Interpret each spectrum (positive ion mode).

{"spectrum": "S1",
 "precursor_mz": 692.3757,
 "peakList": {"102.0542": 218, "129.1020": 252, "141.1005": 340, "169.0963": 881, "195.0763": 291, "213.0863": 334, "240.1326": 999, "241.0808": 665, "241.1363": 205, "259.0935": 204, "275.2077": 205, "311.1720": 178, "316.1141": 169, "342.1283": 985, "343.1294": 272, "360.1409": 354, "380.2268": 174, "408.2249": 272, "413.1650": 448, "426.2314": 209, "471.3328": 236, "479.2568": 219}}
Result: Fragments with one fitting formula: 102.0542 C4H8NO2+. Eluted at 3.0 min.

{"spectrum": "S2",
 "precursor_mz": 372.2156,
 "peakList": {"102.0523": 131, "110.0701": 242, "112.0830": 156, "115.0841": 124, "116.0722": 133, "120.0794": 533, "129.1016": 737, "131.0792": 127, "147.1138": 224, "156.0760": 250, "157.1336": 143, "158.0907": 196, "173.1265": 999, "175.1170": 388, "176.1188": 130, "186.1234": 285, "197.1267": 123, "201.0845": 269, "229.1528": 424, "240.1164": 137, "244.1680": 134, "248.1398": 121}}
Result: Fragments with one fitting formula: 157.1336 C8H17N2O+, 110.0701 C5H8N3+. Often a marker: 110.0701 (histidine immonium); isomers are possible. Eluted at 3.0 min.

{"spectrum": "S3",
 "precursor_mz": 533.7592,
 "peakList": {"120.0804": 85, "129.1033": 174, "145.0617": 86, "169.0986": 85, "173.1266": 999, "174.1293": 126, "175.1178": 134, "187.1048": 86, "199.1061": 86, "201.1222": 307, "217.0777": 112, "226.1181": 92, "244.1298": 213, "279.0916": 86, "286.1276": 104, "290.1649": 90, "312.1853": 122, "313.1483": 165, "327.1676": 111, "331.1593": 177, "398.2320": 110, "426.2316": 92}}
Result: Not annotated. Eluted at 3.0 min.

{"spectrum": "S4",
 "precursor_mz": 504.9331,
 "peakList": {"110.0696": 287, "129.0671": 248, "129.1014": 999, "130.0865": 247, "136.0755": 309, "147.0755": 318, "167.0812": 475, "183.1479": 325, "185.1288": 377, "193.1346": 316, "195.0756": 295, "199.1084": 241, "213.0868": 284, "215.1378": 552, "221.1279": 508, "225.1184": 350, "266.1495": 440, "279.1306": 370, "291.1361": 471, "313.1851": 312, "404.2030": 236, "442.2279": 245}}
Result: Fragments with one fitting formula: 147.0755 C5H11N2O3+, 136.0755 C8H10NO+, 130.0865 C6H12NO2+. Often a marker: 136.0755 (tyrosine immonium); isomers are possible. Eluted at 3.0 min.

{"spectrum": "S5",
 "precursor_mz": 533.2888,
 "peakList": {"110.0721": 200, "120.0810": 169, "136.0733": 181, "141.1036": 205, "145.0595": [202, "C5H9N2O3+"], "169.0993": 264, "173.1272": [999, "C8H17N2O2+"], "174.1289": 210, "181.0577": 145, "185.1692": 239, "187.0732": [150, "C10H9N3O+•"], "187.1084": [277, "C11H13N3+•"], "201.1221": [401, "C9H17N2O3+"], "203.1384": [163, "C9H19N2O3+"], "213.1213": 222, "216.1322": 297, "244.1278": [372, "C10H18N3O4+"], "259.1048": 146, "313.1452": [359, "C8H21N6O7+"], "331.1573": 198, "401.1360": 151, "426.2371": 182}}
Result: Ion C22H41N6O9+, likely [M+H]+ of C22H40N6O9; structure open. Eluted at 3.0 min.

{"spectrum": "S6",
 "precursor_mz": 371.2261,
 "peakList": {"110.0704": [733, "C5H8N3+"], "120.0790": 506, "129.1010": 999, "130.0852": [265, "C6H12NO2+"], "136.0754": [314, "C8H10NO+"], "147.1111": 210, "155.0811": [289, "C7H11N2O2+"], "156.0750": [358, "C6H10N3O2+"], "157.1331": [241, "C8H17N2O+"], "158.0960": [297, "C11H12N+"], "166.0576": 236, "173.0949": [176, "C12H13O+ (loss of C5H18N4O4)"], "173.1279": [398, "C8H17N2O2+ (loss of C9H14N2O3)"], "175.1185": [267, "C6H15N4O2+ (loss of C11H16O3)"], "178.1338": [248, "C10H16N3+ (loss of C7H15NO5)"], "181.0610": [206, "C8H9N2O3+ (loss of C9H22N2O2)"], "189.0842": 199, "201.0865": [487, "C8H13N2O4+ (loss of C9H18N2O)"], "235.1188": [311, "C13H17NO3+•"], "244.1629": 585, "259.1328": 179, "276.1684": [265, "C15H22N3O2+ (loss of C2H9NO3)"]}}
Result: Tentative composition C17H31N4O5+. The call may need more than this one scan. Eluted at 3.0 min.

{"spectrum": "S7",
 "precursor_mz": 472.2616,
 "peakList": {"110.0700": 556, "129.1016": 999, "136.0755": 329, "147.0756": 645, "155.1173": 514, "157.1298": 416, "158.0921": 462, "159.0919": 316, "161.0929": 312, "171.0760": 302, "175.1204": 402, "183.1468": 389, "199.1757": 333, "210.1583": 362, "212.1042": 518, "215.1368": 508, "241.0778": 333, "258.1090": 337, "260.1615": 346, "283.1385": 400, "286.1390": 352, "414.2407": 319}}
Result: Fragments with one fitting formula: 147.0756 C5H11N2O3+, 136.0755 C8H10NO+. Often a marker: 136.0755 (tyrosine immonium); isomers are possible. Eluted at 3.0 min.

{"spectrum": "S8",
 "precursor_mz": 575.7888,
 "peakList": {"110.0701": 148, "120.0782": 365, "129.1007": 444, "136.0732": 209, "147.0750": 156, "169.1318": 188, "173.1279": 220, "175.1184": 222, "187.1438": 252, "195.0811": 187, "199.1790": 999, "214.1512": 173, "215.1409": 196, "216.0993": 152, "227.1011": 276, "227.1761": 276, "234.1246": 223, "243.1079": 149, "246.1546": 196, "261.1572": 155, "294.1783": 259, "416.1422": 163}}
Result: Fragments with one fitting formula: 147.0750 C5H11N2O3+, 110.0701 C5H8N3+. Eluted at 3.1 min.

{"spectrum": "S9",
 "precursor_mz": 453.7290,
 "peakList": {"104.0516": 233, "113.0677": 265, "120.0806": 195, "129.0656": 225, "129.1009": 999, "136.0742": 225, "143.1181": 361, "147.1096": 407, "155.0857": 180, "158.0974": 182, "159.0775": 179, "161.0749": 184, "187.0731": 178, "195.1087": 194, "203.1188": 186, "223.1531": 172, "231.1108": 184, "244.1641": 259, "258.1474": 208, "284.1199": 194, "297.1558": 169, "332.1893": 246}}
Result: Fragments with one fitting formula: 155.0857 C12H11+, 143.1181 C7H15N2O+. Eluted at 3.1 min.

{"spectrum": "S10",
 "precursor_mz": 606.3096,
 "peakList": {"129.1019": 447, "136.0735": 160, "141.1005": 201, "171.1155": [166, "C13H15+"], "171.1468": 570, "181.0994": [323, "C14H13+"], "182.0807": [323, "C9H12NO3+"], "187.1402": 165, "199.1414": 466, "201.1231": [204, "C9H17N2O3+"], "203.1062": [141, "C13H15O2+"], "209.0923": [286, "C10H13N2O3+"], "231.1170": [185, "C18H15+"], "240.1418": 181, "244.1586": 148, "279.1330": [999, "C14H19N2O4+"], "280.1344": 409, "313.1943": 157, "323.1887": [160, "C21H25NO2+•"], "462.2285": 151, "503.2708": 154, "606.3055": [155, "C29H44N5O9+ (precursor)"]}}
Result: Ion C29H44N5O9+, likely [M+H]+ of C29H43N5O9; structure open. A better scan would help confirm this. Eluted at 3.1 min.
Structure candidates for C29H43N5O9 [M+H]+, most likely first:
- 12% CC(C)C(N)C(=O)NC(C(=O)NC(CCC(=O)O)C(=O)N1CCCC1C(=O)NC(Cc1ccc(O)cc1)C(=O)O)C(C)C (in silico)
- 3% CC(C)CC(NC(=O)C(C)(C)N)C(=O)NC(CCC(=O)O)C(=O)N1CCCC1C(=O)NC(Cc1ccc(O)cc1)C(=O)O (in silico)
- 85% other

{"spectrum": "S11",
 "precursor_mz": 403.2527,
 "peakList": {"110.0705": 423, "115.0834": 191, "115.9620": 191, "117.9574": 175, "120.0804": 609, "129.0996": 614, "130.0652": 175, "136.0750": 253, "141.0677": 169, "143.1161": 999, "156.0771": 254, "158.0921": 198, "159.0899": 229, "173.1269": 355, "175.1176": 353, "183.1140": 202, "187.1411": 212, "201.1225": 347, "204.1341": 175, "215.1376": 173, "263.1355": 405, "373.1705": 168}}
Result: The ion is C18H35N4O6+. A better scan would help confirm this. Eluted at 3.1 min.

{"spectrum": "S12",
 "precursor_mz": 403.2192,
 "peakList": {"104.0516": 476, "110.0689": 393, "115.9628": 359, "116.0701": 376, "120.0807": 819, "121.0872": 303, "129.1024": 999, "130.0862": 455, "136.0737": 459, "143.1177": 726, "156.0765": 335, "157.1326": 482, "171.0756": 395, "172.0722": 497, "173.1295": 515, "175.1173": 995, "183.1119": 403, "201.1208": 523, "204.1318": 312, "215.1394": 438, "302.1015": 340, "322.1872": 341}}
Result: Fragments with one fitting formula: 171.0756 C7H11N2O3+, 143.1177 C7H15N2O+, 130.0862 C6H12NO2+, 116.0701 C5H10NO2+. Eluted at 3.1 min.

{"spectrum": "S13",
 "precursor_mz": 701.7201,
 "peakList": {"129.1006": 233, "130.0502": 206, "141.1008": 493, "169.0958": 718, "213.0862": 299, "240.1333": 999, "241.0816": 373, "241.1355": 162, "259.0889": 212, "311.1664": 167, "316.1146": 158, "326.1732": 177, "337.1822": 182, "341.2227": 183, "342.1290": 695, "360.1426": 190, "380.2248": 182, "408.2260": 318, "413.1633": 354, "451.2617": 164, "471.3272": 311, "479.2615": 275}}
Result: Fragments with one fitting formula: 130.0502 C5H8NO3+. Eluted at 3.1 min.

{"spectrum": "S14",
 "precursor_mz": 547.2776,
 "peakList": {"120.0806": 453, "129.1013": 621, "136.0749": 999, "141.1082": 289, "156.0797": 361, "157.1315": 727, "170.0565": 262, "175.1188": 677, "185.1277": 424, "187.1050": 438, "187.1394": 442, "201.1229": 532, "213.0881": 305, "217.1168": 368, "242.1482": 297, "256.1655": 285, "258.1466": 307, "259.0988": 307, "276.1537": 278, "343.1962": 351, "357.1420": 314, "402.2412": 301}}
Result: Fragments with one fitting formula: 156.0797 C11H10N+. Eluted at 3.2 min.

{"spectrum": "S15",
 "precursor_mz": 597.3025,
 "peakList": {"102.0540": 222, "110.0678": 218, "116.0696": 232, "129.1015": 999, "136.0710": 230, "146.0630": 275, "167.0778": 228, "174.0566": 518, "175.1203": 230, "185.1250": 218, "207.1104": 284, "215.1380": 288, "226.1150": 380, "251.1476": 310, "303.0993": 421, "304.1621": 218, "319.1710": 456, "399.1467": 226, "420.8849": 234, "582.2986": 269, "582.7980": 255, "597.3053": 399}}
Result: Fragments with one fitting formula: 116.0696 C5H10NO2+, 102.0540 C4H8NO2+. Eluted at 3.2 min.

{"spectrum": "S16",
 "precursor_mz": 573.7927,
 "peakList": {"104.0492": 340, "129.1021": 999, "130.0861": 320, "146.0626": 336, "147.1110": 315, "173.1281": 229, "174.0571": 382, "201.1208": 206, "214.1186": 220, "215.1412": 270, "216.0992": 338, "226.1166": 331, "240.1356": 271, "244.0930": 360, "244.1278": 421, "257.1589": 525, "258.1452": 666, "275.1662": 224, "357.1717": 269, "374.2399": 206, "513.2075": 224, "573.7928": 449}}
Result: Fragments with one fitting formula: 130.0861 C6H12NO2+, 104.0492 C7H6N+. Eluted at 3.2 min.

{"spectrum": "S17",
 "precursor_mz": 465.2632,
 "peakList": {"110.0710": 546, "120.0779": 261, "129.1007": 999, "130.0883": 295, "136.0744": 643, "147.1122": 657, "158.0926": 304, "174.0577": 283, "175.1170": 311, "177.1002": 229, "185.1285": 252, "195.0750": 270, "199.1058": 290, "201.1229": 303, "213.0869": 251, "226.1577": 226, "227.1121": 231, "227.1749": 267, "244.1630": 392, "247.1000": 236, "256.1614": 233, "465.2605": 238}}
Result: Fragments with one fitting formula: 147.1122 C6H15N2O2+. Eluted at 3.2 min.

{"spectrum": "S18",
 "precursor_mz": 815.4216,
 "peakList": {"186.0874": [320, "C7H12N3O3+"], "258.1096": [296, "C11H12N7O+"], "275.1333": [334, "C10H19N4O5+"], "286.1410": 802, "329.1448": 250, "343.2018": 256, "357.1754": 999, "370.2052": 298, "371.1896": 661, "424.2557": 270, "428.2117": 280, "442.2314": 593, "470.2574": 558, "541.2989": 500, "542.2957": 236, "638.3121": 234, "655.3395": 244, "709.3502": [298, "C31H49N8O11+ (loss of C3H10N2O2)"], "726.3762": [515, "C31H52N9O11+ (loss of C3H7NO2)"], "727.3684": [268, "C30H51N10O11+ (loss of C4H8O2)"], "798.3992": [238, "C34H56N9O13+ (loss of NH3)"], "815.4194": [887, "C34H59N10O13+ (precursor)"]}}
Result: Tentative composition C34H59N10O13+. Eluted at 3.2 min.

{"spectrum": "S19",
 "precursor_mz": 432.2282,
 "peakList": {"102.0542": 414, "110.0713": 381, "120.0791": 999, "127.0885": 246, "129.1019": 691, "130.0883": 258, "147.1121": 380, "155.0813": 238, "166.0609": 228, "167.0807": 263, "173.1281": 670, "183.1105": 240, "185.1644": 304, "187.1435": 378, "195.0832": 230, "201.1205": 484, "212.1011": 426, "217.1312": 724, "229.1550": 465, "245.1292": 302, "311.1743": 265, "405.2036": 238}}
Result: Fragments with one fitting formula: 147.1121 C6H15N2O2+, 102.0542 C4H8NO2+. Eluted at 3.2 min.

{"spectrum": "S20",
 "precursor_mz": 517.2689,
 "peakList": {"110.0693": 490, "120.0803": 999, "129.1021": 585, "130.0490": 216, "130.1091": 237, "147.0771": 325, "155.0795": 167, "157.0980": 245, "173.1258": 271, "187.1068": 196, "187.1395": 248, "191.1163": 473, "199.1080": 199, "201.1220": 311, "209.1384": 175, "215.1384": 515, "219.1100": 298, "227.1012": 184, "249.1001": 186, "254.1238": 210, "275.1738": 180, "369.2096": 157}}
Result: Fragments with one fitting formula: 130.0490 C5H8NO3+. Eluted at 3.2 min.

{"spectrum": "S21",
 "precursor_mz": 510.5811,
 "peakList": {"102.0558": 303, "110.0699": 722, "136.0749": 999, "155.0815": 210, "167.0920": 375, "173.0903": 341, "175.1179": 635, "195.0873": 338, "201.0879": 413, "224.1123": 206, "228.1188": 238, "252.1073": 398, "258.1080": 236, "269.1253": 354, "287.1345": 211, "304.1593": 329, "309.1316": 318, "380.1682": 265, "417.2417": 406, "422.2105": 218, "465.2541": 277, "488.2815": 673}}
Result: No annotation. Eluted at 3.2 min.

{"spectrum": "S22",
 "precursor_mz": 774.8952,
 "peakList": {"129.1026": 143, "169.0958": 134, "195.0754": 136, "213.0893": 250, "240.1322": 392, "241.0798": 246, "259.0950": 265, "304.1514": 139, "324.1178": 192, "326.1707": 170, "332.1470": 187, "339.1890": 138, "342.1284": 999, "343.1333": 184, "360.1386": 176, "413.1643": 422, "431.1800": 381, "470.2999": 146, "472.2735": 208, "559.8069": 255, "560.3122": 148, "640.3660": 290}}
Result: No confident match or formula. Eluted at 3.3 min.

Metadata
Organism or sample type: Mus musculus
Acquired on: maXis
Preparation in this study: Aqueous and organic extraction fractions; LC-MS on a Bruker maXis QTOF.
Extract: aqueous
Title: Mouse dataset
Keywords: Mouse
Accession: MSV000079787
